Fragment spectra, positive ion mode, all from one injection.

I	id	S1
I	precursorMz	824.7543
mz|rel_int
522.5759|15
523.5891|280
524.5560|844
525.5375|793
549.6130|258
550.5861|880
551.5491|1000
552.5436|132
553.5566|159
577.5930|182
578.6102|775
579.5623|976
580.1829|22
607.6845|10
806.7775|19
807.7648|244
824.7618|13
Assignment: Tentative composition C51H100NO6+. The selected precursor is its M+2 isotope peak. tR 4226 s.

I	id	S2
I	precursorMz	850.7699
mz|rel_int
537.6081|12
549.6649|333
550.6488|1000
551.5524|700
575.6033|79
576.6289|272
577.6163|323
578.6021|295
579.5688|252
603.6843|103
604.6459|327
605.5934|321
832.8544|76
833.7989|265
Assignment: Tentative composition C53H102NO6+. The selected precursor is its M+2 isotope peak. tR 4227 s.

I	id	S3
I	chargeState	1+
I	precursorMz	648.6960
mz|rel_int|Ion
312.3252|14|C20H42NO+
322.3456|10|
340.3563|293|C22H46NO+
341.3595|56|
354.3711|9|
630.6899|8|
648.6993|1000|C44H90NO+ (precursor)
Assignment: [M+H]+ of C44H89NO; a weak lead is N-docosyldocosanamide, CCCCCCCCCCCCCCCCCCCCCCNC(=O)CCCCCCCCCCCCCCCCCCCCC or something close to it. tR 4227 s.
Structure candidates for C44H89NO [M+H]+, most likely first: N-docosyldocosanamide, CCCCCCCCCCCCCCCCCCCCCCNC(=O)CCCCCCCCCCCCCCCCCCCCC (51%) | other (49%)

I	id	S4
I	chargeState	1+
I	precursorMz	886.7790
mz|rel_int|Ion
275.2334|48|
339.3300|37|
549.5855|31|
563.6087|152|C39H79O+
573.5901|44|
575.6212|82|
577.6240|1000|C40H81O+
587.6094|603|C41H79O+
589.6104|291|
599.6102|52|C42H79O+
601.6097|354|
603.6219|71|
613.5906|286|C42H77O2+
615.6171|80|
627.6243|55|C40H83O4+
641.5805|30|
851.8758|117|
869.8102|848|
Assignment: Tentative composition C56H104NO6+. tR 4228 s.

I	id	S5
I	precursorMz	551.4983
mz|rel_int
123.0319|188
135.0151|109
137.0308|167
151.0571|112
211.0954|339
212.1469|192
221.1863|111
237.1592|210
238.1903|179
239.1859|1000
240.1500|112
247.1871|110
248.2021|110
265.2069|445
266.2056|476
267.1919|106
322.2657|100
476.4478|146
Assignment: Tentative composition C35H67O4+. A better scan would help confirm this. tR 4230 s.

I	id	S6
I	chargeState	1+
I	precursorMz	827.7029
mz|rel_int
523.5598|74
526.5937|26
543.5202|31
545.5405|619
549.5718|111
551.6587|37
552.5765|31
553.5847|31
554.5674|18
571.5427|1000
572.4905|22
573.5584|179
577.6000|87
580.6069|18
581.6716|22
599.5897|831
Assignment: Ion formula C51H96NaO6+; adduct and structure open. A better scan would help confirm this. tR 4230 s.

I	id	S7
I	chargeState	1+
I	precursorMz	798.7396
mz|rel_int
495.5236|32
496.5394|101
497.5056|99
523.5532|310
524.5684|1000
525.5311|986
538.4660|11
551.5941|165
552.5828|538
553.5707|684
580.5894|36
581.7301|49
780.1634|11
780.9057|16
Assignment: Tentative composition C49H98NO6+. The selected precursor is its M+2 isotope peak. tR 4231 s.

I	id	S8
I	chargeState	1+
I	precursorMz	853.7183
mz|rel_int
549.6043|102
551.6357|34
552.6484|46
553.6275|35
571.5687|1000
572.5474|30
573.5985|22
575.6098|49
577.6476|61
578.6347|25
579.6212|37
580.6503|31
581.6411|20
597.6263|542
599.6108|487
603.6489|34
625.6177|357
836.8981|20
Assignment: Ion formula C53H98NaO6+; adduct and structure open. A better scan would help confirm this. tR 4235 s.

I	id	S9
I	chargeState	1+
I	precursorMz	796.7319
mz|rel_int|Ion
495.5729|159|
523.5818|1000|C36H75O+
524.2009|29|
537.6173|12|
551.5970|639|
579.6315|86|
Assignment: Tentative composition C49H98NO6+. A better scan would help confirm this. tR 4236 s.

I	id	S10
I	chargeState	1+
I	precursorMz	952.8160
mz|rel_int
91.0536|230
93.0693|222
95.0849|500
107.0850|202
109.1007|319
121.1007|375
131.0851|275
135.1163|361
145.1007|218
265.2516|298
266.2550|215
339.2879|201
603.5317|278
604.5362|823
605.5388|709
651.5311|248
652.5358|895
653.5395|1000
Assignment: Ion formula C61H108NO6+; adduct and structure open. Class: Glycerolipids. The selected precursor is its M+2 isotope peak. tR 4236 s.

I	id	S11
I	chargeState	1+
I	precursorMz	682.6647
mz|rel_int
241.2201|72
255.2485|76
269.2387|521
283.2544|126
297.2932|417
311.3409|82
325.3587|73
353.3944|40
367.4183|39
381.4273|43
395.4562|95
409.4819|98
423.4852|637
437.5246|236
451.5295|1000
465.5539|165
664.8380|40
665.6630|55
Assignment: Tentative composition C43H88NO4+. A better scan would help confirm this. Some main peaks are unassigned, so the spectrum may be mixed. tR 4242 s.

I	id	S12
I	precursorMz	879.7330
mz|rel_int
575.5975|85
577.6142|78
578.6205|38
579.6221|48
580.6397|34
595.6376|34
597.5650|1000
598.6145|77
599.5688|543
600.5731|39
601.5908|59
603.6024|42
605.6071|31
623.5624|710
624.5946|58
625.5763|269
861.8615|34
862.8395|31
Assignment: Ion formula C55H100NaO6+; adduct and structure open. A better scan would help confirm this. tR 4245 s.

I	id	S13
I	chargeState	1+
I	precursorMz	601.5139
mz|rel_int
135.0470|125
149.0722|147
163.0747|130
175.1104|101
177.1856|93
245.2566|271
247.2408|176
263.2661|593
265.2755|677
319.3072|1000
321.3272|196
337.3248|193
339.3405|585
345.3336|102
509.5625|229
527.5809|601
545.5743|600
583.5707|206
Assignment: Tentative composition C39H69O4+. A better scan would help confirm this. Some main peaks are unassigned, so the spectrum may be mixed. tR 4246 s.

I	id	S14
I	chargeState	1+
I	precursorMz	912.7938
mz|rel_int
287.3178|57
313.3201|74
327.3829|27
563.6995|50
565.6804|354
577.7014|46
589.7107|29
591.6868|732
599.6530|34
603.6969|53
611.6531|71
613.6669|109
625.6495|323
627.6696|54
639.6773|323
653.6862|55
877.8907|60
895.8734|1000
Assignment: Tentative composition C58H106NO6+. A better scan would help confirm this. tR 4251 s.

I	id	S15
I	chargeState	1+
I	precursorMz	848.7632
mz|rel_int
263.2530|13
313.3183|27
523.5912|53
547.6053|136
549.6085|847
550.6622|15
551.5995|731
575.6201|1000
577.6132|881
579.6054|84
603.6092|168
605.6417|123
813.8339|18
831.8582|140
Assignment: Tentative composition C53H102NO6+. A better scan would help confirm this. tR 4253 s.

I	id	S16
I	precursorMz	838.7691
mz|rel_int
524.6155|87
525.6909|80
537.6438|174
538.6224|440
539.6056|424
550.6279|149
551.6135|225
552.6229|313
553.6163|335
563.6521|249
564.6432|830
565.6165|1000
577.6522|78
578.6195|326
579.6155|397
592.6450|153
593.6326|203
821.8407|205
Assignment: Tentative composition C52H102NO6+. The selected precursor is its M+2 isotope peak. tR 4253 s.

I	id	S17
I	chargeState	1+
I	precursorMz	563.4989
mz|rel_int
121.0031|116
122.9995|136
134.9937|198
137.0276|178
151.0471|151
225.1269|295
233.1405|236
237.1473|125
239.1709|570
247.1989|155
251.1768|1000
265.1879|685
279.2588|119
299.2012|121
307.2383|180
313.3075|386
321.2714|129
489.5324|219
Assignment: Ion formula C36H67O4+; adduct and structure open. A better scan would help confirm this. tR 4257 s.

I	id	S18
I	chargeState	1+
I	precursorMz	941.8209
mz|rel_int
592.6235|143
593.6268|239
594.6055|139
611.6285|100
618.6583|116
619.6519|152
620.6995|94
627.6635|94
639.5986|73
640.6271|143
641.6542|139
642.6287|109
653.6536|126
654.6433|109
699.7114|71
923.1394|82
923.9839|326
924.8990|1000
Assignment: Tentative composition C59H109N2O6+. This ion alone may not settle the call. tR 4259 s.

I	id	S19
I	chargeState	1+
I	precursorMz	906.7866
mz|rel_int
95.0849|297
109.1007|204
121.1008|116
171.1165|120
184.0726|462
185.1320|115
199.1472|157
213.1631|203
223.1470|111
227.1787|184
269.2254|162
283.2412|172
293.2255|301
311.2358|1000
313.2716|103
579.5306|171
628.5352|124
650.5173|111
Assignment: Low-mass fragments fit 171.1165 C13H15+, 121.1008 C9H13+, 109.1007 C8H13+, 95.0849 C7H11+. tR 4259 s.

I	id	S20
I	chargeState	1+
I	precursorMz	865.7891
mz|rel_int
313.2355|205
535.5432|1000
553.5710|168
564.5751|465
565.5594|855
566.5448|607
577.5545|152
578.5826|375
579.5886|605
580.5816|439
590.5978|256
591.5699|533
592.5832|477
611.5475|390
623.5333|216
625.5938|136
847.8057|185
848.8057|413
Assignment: Ion formula C53H105N2O6+; adduct and structure open. This ion alone may not settle the call. tR 4260 s.

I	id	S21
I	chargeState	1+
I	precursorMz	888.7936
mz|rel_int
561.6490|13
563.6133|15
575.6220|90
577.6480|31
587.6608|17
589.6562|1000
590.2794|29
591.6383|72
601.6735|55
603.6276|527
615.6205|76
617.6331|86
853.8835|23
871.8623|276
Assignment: Ion formula C56H106NO6+; adduct and structure open. A better scan would help confirm this. tR 4262 s.

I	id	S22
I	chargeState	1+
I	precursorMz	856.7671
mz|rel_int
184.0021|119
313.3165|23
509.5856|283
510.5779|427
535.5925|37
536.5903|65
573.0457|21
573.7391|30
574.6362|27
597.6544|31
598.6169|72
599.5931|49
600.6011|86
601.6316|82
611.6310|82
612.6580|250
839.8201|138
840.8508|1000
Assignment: Tentative composition C55H102NO5+. A better scan would help confirm this. tR 4263 s.

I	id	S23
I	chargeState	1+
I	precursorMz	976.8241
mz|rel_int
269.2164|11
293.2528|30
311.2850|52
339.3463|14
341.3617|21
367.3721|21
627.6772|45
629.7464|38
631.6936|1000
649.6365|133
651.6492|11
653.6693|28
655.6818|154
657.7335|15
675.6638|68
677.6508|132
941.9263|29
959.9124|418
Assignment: Tentative composition C63H110NO6+. A better scan would help confirm this. tR 4263 s.

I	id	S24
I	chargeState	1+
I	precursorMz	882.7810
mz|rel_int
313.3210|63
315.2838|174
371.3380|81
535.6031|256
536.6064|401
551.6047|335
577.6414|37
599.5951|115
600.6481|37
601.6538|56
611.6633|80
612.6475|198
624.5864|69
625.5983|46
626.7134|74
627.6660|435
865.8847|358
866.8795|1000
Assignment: Tentative composition C57H104NO5+. A better scan would help confirm this. tR 4264 s.

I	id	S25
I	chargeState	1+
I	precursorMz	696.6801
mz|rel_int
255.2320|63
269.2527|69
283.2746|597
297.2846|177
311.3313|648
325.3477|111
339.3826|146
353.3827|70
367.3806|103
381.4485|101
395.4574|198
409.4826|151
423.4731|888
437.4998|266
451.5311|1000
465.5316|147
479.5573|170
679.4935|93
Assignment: Ion formula C44H90NO4+; adduct and structure open. A better scan would help confirm this. tR 4266 s.

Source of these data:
Sample origin: Homo sapiens
Instrument: LTQ Orbitrap Velos
Treatment: icMERS-CoV infection
Material: Calu-3 2B4 cells
Method: lipidomics, positive mode
Time: 24 hours
Data set: Human Calu-3 cell lipidome response to an icMERS coronavirus
Tags: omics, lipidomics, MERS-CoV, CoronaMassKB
